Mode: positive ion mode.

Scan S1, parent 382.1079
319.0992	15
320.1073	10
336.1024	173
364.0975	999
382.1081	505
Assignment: Best ion formula, uncertain: C24H16NO4+. Estimated probability 0.83. Elutes at 344 s.
Assigned peaks: m/z 336.1024 C23H14NO2+ (loss of CH2O2) | m/z 364.0975 C24H14NO3+ (loss of H2O) | m/z 382.1081 C24H16NO4+ (precursor)

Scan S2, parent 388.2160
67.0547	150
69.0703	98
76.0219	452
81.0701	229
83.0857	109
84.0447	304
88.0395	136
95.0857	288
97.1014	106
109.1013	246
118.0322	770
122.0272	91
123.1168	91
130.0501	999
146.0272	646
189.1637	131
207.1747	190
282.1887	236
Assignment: Likely formula C19H33NO5S ([M+H]+, ion C19H34NO5S+). Class: Carboxylic acids and derivatives. Estimated probability 0.87. Elutes at 340 s.
Candidates for C19H33NO5S [M+H]+, with the chance of each: CCCCCCCCCC=CC(CC(=O)O)SCC(NC(C)=O)C(=O)O (in silico) 0.09 | CCCCCCCCCC1CC(SCC(NC(C)=O)C(=O)O)CC(=O)O1 (in silico) 0.03 | other 0.88
Assigned peaks: m/z 67.0547 C5H7+ | m/z 69.0703 C5H9+ | m/z 76.0219 C2H6NS+ | m/z 81.0701 C6H9+ | m/z 83.0857 C6H11+ | m/z 84.0447 C4H6NO+ | m/z 88.0395 C3H6NO2+ | m/z 95.0857 C7H11+ | m/z 97.1014 C7H13+ | m/z 109.1013 C8H13+ | m/z 118.0322 C4H8NOS+ | m/z 122.0272 C3H8NO2S+ | m/z 123.1168 C9H15+ | m/z 130.0501 C5H8NO3+ | m/z 146.0272 C5H8NO2S+ | m/z 189.1637 C14H21+ (loss of C5H13NO5S) | m/z 207.1747 C14H23O+ (loss of C5H11NO4S) | m/z 282.1887 C16H28NOS+ (loss of C3H6O4)

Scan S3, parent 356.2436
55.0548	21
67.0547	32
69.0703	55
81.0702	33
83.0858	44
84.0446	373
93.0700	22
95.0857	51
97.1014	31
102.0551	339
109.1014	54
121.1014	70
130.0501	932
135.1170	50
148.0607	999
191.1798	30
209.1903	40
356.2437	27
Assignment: Tentatively the lipid FA 14:1 amide of glutamic acid (C19H33NO5, [M+H]+). Estimated probability 0.68. Elutes at 349 s.
Assigned peaks: m/z 69.0703 C5H9+ | m/z 83.0858 C6H11+ | m/z 84.0446 C4H6NO+ | m/z 95.0857 C7H11+ | m/z 102.0551 C4H8NO2+ | m/z 109.1014 C8H13+ | m/z 121.1014 C9H13+ | m/z 130.0501 C5H8NO3+ | m/z 135.1170 C10H15+ | m/z 148.0607 C5H10NO4+ | m/z 356.2437 C19H34NO5+ (precursor)

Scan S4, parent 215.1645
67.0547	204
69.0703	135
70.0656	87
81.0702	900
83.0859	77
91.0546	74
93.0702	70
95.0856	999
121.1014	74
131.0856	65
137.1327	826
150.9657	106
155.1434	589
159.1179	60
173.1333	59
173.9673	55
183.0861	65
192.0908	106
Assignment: Likely formula C12H22O3 ([M+H]+, ion C12H23O3+). Estimated probability 0.93. Elutes at 324 s.
Assigned peaks: m/z 67.0547 C5H7+ (loss of C7H16O3) | m/z 69.0703 C5H9+ (loss of C7H14O3) | m/z 81.0702 C6H9+ (loss of C6H14O3) | m/z 83.0859 C6H11+ (loss of C6H12O3) | m/z 91.0546 C7H7+ (loss of C5H16O3) | m/z 93.0702 C7H9+ (loss of C5H14O3) | m/z 95.0856 C7H11+ (loss of C5H12O3) | m/z 121.1014 C9H13+ (loss of C3H10O3) | m/z 131.0856 C10H11+ (loss of C2H12O3) | m/z 137.1327 C10H17+ (loss of C2H6O3) | m/z 155.1434 C10H19O+ (loss of C2H4O2)

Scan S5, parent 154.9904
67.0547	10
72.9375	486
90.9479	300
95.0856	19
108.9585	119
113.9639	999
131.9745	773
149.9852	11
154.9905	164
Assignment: Reads as inorganic or metal-containing ion. Estimated probability 0.80. Elutes at 341 s.

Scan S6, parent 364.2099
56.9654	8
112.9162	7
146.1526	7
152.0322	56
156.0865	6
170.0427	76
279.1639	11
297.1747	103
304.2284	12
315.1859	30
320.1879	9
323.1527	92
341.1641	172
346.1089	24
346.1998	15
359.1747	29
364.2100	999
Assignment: Ion formula C18H31NNaO5+; adduct and structure open. Another ion of the same compound would help confirm this. Elutes at 335 s.

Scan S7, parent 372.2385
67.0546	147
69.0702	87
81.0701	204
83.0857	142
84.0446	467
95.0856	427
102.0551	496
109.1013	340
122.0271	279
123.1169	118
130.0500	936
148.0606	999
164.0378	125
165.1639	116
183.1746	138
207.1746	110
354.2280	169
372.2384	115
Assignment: Likely formula C19H33NO6 ([M+H]+, ion C19H34NO6+). Estimated probability 0.85. Elutes at 321 s.
Assigned peaks: m/z 67.0546 C5H7+ | m/z 69.0702 C5H9+ | m/z 81.0701 C6H9+ | m/z 83.0857 C6H11+ | m/z 84.0446 C4H6NO+ | m/z 95.0856 C7H11+ | m/z 102.0551 C4H8NO2+ | m/z 109.1013 C8H13+ | m/z 123.1169 C9H15+ | m/z 130.0500 C5H8NO3+ | m/z 148.0606 C5H10NO4+ | m/z 165.1639 C12H21+ | m/z 183.1746 C12H23O+ (loss of C7H11NO5) | m/z 207.1746 C14H23O+ (loss of C5H11NO5) | m/z 354.2280 C19H32NO5+ (loss of H2O) | m/z 372.2384 C19H34NO6+ (precursor)

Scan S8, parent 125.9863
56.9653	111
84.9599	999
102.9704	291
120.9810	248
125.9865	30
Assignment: Likely calcium adduct ion: CaC3H4NO2+. Estimated probability 0.65. Elutes at 338 s.

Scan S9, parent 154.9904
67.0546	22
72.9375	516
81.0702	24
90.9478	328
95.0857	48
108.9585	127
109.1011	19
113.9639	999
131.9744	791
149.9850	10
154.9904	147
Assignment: Reads as inorganic or metal-containing ion. Estimated probability 0.80. Elutes at 318 s.

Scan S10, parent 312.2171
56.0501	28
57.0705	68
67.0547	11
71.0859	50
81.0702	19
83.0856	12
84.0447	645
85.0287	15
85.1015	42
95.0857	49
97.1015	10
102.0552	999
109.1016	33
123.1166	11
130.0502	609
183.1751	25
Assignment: Likely glutamate dodecanoic acid, CCCCCCCCCCCC(=O)NC(CCC(=O)O)C(=O)O or a close isomer (C17H31NO5, [M+H-H2O]+). Class: Carboxylic acids and derivatives. Estimated probability 0.79. Elutes at 335 s.
Candidates for C17H31NO5 [M+H-H2O]+, with the chance of each: glutamate dodecanoic acid, CCCCCCCCCCCC(=O)NC(CCC(=O)O)C(=O)O 0.79 | other 0.21
Assigned peaks: m/z 57.0705 C4H9+ | m/z 71.0859 C5H11+ | m/z 84.0447 C4H6NO+ | m/z 85.1015 C6H13+ | m/z 95.0857 C7H11+ | m/z 102.0552 C4H8NO2+ | m/z 130.0502 C5H8NO3+ (loss of C12H22O)

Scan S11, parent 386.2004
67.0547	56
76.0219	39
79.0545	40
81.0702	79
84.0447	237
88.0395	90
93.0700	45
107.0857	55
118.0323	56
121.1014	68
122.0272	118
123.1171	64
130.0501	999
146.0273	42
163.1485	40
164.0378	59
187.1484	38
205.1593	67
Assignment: Likely formula C19H31NO5S ([M+H]+, ion C19H32NO5S+). Class: Carboxylic acids and derivatives. Estimated probability 0.81. Elutes at 329 s.
Assigned peaks: m/z 67.0547 C5H7+ | m/z 79.0545 C6H7+ | m/z 81.0702 C6H9+ | m/z 84.0447 C4H6NO+ | m/z 88.0395 C3H6NO2+ | m/z 93.0700 C7H9+ | m/z 107.0857 C8H11+ | m/z 118.0323 C4H8NOS+ | m/z 121.1014 C9H13+ | m/z 122.0272 C3H8NO2S+ | m/z 123.1171 C9H15+ | m/z 130.0501 C5H8NO3+ | m/z 146.0273 C5H8NO2S+ | m/z 164.0378 C5H10NO3S+ | m/z 205.1593 C14H21O+ (loss of C5H11NO4S)

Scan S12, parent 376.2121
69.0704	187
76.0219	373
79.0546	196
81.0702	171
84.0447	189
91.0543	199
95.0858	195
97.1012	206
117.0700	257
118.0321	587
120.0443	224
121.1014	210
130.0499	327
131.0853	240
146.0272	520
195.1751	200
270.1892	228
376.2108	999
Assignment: Best ion formula, uncertain: C21H30NO5+. This spectrum alone may not be enough to confirm it. Estimated probability 0.59. Elutes at 337 s.
Candidates for C21H29NO5 [M+H]+, with the chance of each: CCC1C2C(CCCN3C(C4CCC(=O)O4)CCC23)OC12C=C(C)C(=O)O2 0.15 | other 0.85
Assigned peaks: m/z 69.0704 C5H9+ | m/z 79.0546 C6H7+ | m/z 81.0702 C6H9+ | m/z 84.0447 C4H6NO+ | m/z 91.0543 C7H7+ | m/z 95.0858 C7H11+ | m/z 97.1012 C7H13+ | m/z 117.0700 C9H9+ | m/z 120.0443 C7H6NO+ | m/z 121.1014 C9H13+ | m/z 130.0499 C5H8NO3+ | m/z 131.0853 C10H11+ | m/z 195.1751 C13H23O+ (loss of C8H7NO4) | m/z 376.2108 C21H30NO5+ (precursor)

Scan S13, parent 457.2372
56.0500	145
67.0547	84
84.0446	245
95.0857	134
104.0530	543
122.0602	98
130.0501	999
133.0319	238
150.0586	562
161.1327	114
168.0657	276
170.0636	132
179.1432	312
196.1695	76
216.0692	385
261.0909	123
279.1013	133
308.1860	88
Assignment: Likely formula C22H36N2O6S ([M+H]+, ion C22H37N2O6S+). Class: Carboxylic acids and derivatives. Estimated probability 0.89. Elutes at 324 s.
Candidates for C22H36N2O6S [M+H]+, with the chance of each: CCCCCCCC=CC=CC(=O)NC(CCC(=O)NC(CCSC)C(=O)O)C(=O)O (in silico) 0.18 | other 0.82
Assigned peaks: m/z 56.0500 C3H6N+ | m/z 67.0547 C5H7+ | m/z 84.0446 C4H6NO+ | m/z 95.0857 C7H11+ | m/z 104.0530 C4H10NS+ | m/z 122.0602 C7H8NO+ | m/z 130.0501 C5H8NO3+ | m/z 133.0319 C5H9O2S+ | m/z 150.0586 C5H12NO2S+ | m/z 161.1327 C12H17+ | m/z 168.0657 C8H10NO3+ | m/z 170.0636 C8H12NOS+ | m/z 179.1432 C12H19O+ | m/z 196.1695 C12H22NO+ | m/z 216.0692 C9H14NO3S+ | m/z 261.0909 C10H17N2O4S+ (loss of C12H20O2) | m/z 279.1013 C10H19N2O5S+ (loss of C12H18O) | m/z 308.1860 C17H26NO4+ (loss of C5H11NO2S)

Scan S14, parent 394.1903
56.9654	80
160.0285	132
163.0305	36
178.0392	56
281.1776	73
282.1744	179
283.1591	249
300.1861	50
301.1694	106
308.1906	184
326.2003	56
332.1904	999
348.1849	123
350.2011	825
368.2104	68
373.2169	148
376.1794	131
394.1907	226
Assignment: Precursor loses H2O to 376.1794, CO2 to 350.2011, CH2O2 to 348.1849, C3H2O3 to 308.1906. Ranked ion formulas (unconfirmed): C17H34NO5P2+, score 0.10. Elutes at 349 s.

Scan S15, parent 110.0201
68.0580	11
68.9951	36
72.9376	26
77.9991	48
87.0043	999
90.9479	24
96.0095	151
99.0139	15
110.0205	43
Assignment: Likely magnesium adduct ion: MgC2H4N3O+. Estimated probability 0.92. Elutes at 338 s.

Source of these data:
Species named by the depositors: Bacteria
Acquired on: Q Exactive
Preparation in this study: Methanol extraction of cultures; C18 reversed-phase UHPLC, Thermo Q Exactive, positive polarity data-dependent LC-MS/MS.
Strain: JB182
Treatment: iron added
Title: Cheese culture extracts 20190516
